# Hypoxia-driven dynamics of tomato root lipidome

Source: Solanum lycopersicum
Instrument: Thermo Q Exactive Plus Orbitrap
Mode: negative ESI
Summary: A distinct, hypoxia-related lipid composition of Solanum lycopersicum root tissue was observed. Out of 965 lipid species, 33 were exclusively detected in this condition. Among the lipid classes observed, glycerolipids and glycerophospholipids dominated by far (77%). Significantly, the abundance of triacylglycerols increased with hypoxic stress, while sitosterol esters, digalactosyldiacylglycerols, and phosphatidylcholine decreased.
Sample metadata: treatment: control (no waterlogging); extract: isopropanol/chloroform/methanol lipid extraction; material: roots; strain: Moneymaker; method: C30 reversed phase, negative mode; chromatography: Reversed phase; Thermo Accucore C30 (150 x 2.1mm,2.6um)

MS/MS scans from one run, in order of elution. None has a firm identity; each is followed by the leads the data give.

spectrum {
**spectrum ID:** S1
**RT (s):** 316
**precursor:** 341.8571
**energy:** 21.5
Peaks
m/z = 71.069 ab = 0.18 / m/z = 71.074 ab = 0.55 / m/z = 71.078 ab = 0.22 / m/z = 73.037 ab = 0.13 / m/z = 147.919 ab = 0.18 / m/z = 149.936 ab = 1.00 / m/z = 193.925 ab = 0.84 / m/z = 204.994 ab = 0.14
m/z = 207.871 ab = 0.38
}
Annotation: Likely inorganic or metal-containing ion. Confidence 0.80.

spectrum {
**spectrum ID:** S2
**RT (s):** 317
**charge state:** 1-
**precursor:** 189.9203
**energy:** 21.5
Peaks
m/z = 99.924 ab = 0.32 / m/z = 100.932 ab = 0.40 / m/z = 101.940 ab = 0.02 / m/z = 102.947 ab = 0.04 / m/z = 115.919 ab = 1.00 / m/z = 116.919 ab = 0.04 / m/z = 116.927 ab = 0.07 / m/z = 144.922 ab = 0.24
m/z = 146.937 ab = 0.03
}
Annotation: Likely inorganic or metal-containing ion. Confidence 0.80.

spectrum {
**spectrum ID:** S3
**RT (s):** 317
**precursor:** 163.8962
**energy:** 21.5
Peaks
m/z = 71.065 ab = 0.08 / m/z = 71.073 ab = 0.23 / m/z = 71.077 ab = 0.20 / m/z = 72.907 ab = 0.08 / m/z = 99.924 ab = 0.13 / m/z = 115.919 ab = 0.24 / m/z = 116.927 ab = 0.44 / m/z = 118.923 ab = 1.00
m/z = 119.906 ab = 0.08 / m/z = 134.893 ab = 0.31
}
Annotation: Likely inorganic or metal-containing ion. Confidence 0.80.

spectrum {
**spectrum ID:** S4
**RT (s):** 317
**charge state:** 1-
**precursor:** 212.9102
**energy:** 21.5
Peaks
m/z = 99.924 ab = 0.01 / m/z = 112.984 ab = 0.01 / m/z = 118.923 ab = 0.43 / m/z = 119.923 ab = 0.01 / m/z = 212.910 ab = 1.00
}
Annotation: Likely inorganic or metal-containing ion. Confidence 0.80.

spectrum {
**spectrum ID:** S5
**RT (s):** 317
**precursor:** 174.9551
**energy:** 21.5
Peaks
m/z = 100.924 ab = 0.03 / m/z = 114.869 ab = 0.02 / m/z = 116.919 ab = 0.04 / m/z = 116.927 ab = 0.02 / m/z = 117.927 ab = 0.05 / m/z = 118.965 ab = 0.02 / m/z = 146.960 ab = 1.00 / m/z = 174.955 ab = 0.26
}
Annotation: Likely inorganic or metal-containing ion. Confidence 0.80.

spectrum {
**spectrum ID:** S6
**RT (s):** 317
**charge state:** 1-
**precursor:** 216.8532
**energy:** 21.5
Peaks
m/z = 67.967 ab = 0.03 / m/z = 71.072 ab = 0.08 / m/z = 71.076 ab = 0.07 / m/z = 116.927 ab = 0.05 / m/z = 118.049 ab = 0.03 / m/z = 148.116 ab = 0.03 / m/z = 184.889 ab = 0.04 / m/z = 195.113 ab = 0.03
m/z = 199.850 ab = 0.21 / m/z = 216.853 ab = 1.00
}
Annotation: Likely inorganic or metal-containing ion. Confidence 0.80.

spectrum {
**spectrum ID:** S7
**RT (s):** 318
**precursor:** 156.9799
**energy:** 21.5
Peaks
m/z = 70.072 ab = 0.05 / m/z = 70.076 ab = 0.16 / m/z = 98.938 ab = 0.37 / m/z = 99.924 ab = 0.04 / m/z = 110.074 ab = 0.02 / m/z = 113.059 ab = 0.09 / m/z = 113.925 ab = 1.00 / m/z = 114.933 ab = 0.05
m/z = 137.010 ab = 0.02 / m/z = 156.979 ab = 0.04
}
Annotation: Likely inorganic or metal-containing ion. Confidence 0.80.

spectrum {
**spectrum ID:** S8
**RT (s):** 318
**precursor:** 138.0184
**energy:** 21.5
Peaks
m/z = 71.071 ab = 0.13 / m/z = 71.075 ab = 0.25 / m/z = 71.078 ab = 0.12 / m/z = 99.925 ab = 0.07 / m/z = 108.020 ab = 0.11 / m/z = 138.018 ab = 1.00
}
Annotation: Likely inorganic or metal-containing ion. This scan alone may not settle the call. Confidence 0.78.
